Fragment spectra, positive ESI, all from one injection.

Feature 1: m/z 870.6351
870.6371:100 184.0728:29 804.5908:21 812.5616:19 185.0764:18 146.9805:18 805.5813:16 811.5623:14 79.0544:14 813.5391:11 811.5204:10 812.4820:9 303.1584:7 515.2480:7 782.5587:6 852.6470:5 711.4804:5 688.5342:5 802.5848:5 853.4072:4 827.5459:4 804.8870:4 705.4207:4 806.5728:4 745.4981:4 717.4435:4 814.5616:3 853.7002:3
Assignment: Ion formula probably C52H89NO7P+. A better scan would help confirm this. tR 14.3 min.

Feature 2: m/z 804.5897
184.0728:100 86.0966:42[C5H12N+] 71.0851:37[C5H11+] 57.0697:32[C4H9+] 146.9824:28 98.0957:11[C6H12N+] 60.0809:10[C3H10N+] 57.0330:7[C3H5O+] 124.9983:7 196.0730:5 74.0604:5[C3H8NO+] 68.0496:4[C4H6N+] 107.0845:4[C8H11+] 104.1053:4 195.1736:4 185.0750:4 81.0684:3 85.1005:3 536.4445:3 98.9831:3 643.5650:3 179.0666:3 111.1170:3 143.1203:3 97.0996:2 294.2311:2 109.1020:2 58.0733:2
Assignment: Ion formula probably C45H84NNaO7P+. Confidence 0.59. tR 14.2 min.

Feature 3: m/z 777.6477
184.0734:100[C5H15NO4P+] 86.0967:30[C5H12N+] 168.0781:18[C5H15NO3P+] 125.0004:12 60.0809:7[C3H10N+] 185.0752:6 150.0666:3 98.9831:3 166.0617:3 69.0697:2 57.0706:2 85.0766:2 87.0993:2 104.1077:1 109.0020:1 186.0779:1 135.1150:1 67.0528:1
Assignment: Tentatively the lipid PC O-35:1 (C43H86NO7P, [M+NH4]+). Confidence 0.69. tR 14.3 min.

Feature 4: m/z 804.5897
184.0736:100 86.0963:37[C5H12N+] 125.0004:15 146.9809:14[C2H5NaO4P+] 60.0811:11[C3H10N+] 57.0698:10[C4H9+] 185.0757:8 98.0969:6[C6H12N+] 168.0772:6 71.0850:6[C5H11+] 57.0335:5[C3H5O+] 85.1012:4[C6H13+] 56.0501:3 95.0851:3 69.0683:2 198.0854:2 99.1153:2 196.0747:2 111.1174:2 80.9723:2 98.9835:2 55.0534:2 99.1035:2 166.0625:1 135.1174:1 121.0998:1 68.0574:1 87.0999:1
Assignment: Ion formula probably C45H84NNaO7P+. Another ion of the same compound would help confirm this. Confidence 0.80. tR 14.3 min.

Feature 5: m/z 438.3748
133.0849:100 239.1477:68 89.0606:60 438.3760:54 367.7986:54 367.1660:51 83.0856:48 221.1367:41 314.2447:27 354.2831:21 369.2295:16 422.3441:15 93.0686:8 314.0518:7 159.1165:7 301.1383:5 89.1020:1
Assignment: Small ions: 159.1165 C12H15+, 83.0856 C6H11+. tR 14.2 min.

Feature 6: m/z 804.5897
804.5906:100[C45H84NNaO7P+ precursor] 184.0733:58 196.0723:21 745.5134:19[C42H75NaO7P+ (C3H9N lost)] 746.5131:16 244.9888:7 146.9836:7[C4H4O4P+] 79.0538:5[C6H7+] 747.5104:5 749.5056:5 748.5261:5[C41H76NNaO7P+ (C4H8 lost)] 86.0961:4[C5H12N+] 100.1099:4 643.5992:4 416.2464:3 747.3090:3 184.0395:3[C11H6NO2+] 127.1468:3[C9H19+] 333.2169:3 57.0692:2 428.2711:2 748.4690:1 624.5765:1 788.5207:1 147.0080:1 600.1387:1
Assignment: Ion formula probably C45H84NNaO7P+. Confidence 0.81. tR 14.2 min.

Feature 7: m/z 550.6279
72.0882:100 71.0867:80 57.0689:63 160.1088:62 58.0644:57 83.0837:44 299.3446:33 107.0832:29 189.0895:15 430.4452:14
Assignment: Ion formula probably C38H80N+. Much of the strong signal is not assigned to this ion. tR 14.3 min.

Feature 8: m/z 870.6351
184.0737:100[C5H15NO4P+] 146.9816:81 86.0962:79[C5H12N+] 71.0845:31[C5H11+] 69.0709:26 57.0695:23[C4H9+] 55.0534:22[C4H7+] 124.9987:21[C2H6O4P+] 83.0842:17 431.2791:17 57.0323:16[C3H5O+] 97.1022:15 181.9915:14 87.0995:11 419.2762:11 93.0682:11 98.0964:10[C6H12N+] 741.4404:10 98.9827:10 70.0725:9 185.1283:8 384.3219:7 111.1156:6[C8H15+] 690.5405:6 147.0165:5 380.2231:4[C24H30NO3+] 803.5410:4 355.3251:4
Assignment: Probably PC O-44:9, C52H89NO7P, as [M]+. A better scan would help confirm this. Confidence 0.70. tR 14.3 min.

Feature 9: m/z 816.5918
816.5880:100[C46H84NNaO7P+ precursor] 184.0732:57 757.5129:26[C43H75NaO7P+ (C3H9N lost)] 758.5237:14[C43H76NaO7P+•] 759.5348:11 86.0973:9 633.5253:7[C43H69O3+] 197.0751:5 634.5339:3 73.0643:3[C4H9O+] 173.1142:3 615.5342:3[C40H71O4+] 83.0845:3[C6H11+] 760.5264:3[C42H76NNaO7P+ (C4H8 lost)] 210.0808:2 761.4929:2 162.9530:2 759.4695:2 87.1013:2 444.3317:2 625.9391:2 780.5502:2 429.2729:2 655.6086:1 758.8729:1 762.3678:1 677.5538:1 146.9829:1
Assignment: Ion formula probably C46H84NNaO7P+. Confidence 0.66. tR 14.3 min.

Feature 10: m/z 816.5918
816.5892:100[C46H84NNaO7P+ precursor] 184.0733:34 757.5133:27[C43H75NaO7P+ (C3H9N lost)] 758.5170:16[C43H76NaO7P+•] 146.9822:13[C2H5NaO4P+] 759.5286:12[C43H77NaO7P+ (C3H7N lost)] 85.1010:5[C6H13+] 633.5169:4 71.0727:3 634.5306:3 104.1052:3 611.5416:3 761.5035:3 433.3864:2 57.0609:2 444.2539:2 588.3369:2 185.0769:2 71.0839:2 549.2534:2 654.6466:2 765.6129:2 761.5601:1 126.0048:1 145.1031:1 758.0297:1 196.0703:1 798.5334:1
Assignment: Ion formula probably C46H84NNaO7P+. Likely class: Glycerophospholipids. Confidence 0.66. tR 14.3 min.

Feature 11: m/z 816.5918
86.0972:100 184.0729:99 57.0697:85[C4H9+] 146.9806:67[C2H5NaO4P+] 71.0857:62[C5H11+] 57.0339:47[C3H5O+] 85.1003:35[C6H13+] 55.0546:26[C4H7+] 119.0840:21 124.9986:20 71.0725:18 104.1056:13 105.0692:13[C8H9+] 168.0761:12 58.0365:11 361.2875:10 77.0394:10 60.0802:9[C3H10N+] 59.0473:9 112.1179:9 158.1070:9 98.0960:8[C6H12N+] 109.0993:8 159.1157:8[C12H15+] 145.1008:7[C11H13+] 81.0691:6[C6H9+] 91.0519:6 777.5796:6[C46H82O7P+ (H2NNa lost)]
Assignment: Ion formula probably C46H84NNaO7P+. Confidence 0.61. tR 14.2 min.

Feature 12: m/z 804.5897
184.0730:100 86.0963:37[C5H12N+] 57.0701:24[C4H9+] 196.0738:17 146.9831:14[C4H4O4P+] 71.0850:13[C5H11+] 622.5136:12 746.5164:11[C42H76NaO7P+•] 745.5100:11[C42H75NaO7P+ (C3H9N lost)] 85.1010:10[C6H13+] 625.5154:9 621.5207:8 599.5380:7 57.0329:5[C3H5O+] 747.5184:5 89.0593:5 97.1010:5[C7H13+] 748.5124:5 604.3665:4 186.0739:4 600.5464:4 67.0543:4 189.1619:4 124.9973:3 456.2485:3 131.0685:3 60.0792:3 623.5227:3
Assignment: Ion formula probably C45H84NNaO7P+. Confidence 0.59. tR 14.2 min.

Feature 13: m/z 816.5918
86.0962:100[C5H12N+] 71.0854:72[C5H11+] 184.0739:65 57.0699:63[C4H9+] 146.9813:49[C2H5NaO4P+] 57.0338:39[C3H5O+] 125.0002:12 98.0966:12[C6H12N+] 93.0691:10[C7H9+] 87.1004:9 81.0690:7[C6H9+] 56.0584:6 135.1165:6[C10H15+] 82.0727:6 58.0732:6 69.0696:5[C5H9+] 121.0996:5 97.1011:5[C7H13+] 89.0596:5 99.1156:5[C7H15+] 131.0823:4 268.2590:4 95.0837:4 83.0854:4[C6H11+] 168.0739:4 108.0866:4 55.0541:4 133.1024:4
Assignment: Ion formula probably C46H84NNaO7P+. Confidence 0.61. tR 14.2 min.

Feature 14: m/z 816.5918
184.0727:100 86.0969:51[C5H12N+] 146.9811:34[C2H5NaO4P+] 85.1012:29[C6H13+] 71.0852:21[C5H11+] 635.5356:18 633.5240:17[C43H69O3+] 757.5148:16[C43H75NaO7P+ (C3H9N lost)] 57.0340:16[C3H5O+] 57.0701:14[C4H9+] 759.5232:13[C43H77NaO7P+ (C3H7N lost)] 111.1165:13[C8H15+] 760.5265:11[C42H76NNaO7P+ (C4H8 lost)] 611.5346:10 758.5190:9 634.5316:9 168.0778:7 492.3814:7 758.5441:6 162.9570:5 97.0997:5 637.5583:5 196.0724:5 636.5417:4 170.0574:4 94.0741:4 137.0949:4 99.1152:4
Assignment: Ion formula probably C46H84NNaO7P+. Likely class: Glycerophospholipids. Another ion of the same compound would help confirm this. Confidence 0.84. tR 14.3 min.

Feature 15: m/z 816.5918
184.0732:100 86.0964:54[C5H12N+] 146.9817:52[C2H5NaO4P+] 57.0700:38[C4H9+] 757.5151:31[C43H75NaO7P+ (C3H9N lost)] 758.5164:27[C43H76NaO7P+•] 85.1009:23[C6H13+] 71.0849:23[C5H11+] 759.5298:23[C43H77NaO7P+ (C3H7N lost)] 633.5207:18 635.5363:17 57.0331:15[C3H5O+] 634.5275:13 634.5505:13 611.5414:8 83.0860:6[C6H11+] 816.5878:6[C46H84NNaO7P+ precursor] 89.0586:5 147.9836:5 761.5125:5 612.5455:5 72.0893:5 636.5321:4 633.5632:4 71.0742:4 760.5378:4 761.5419:4 148.9850:4
Assignment: Ion formula probably C46H84NNaO7P+. A better scan would help confirm this. Confidence 0.67. tR 14.2 min.

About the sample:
Source: Tunicata
Mass spectrometer: 6545 Q-TOF LC/MS
Preparation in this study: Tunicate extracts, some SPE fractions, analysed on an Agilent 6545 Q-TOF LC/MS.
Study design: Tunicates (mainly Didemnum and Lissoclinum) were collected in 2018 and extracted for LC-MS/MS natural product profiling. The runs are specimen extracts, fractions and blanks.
Method: Agilent 6545 Q-TOF LC/MS
Material: tunicate
Dataset: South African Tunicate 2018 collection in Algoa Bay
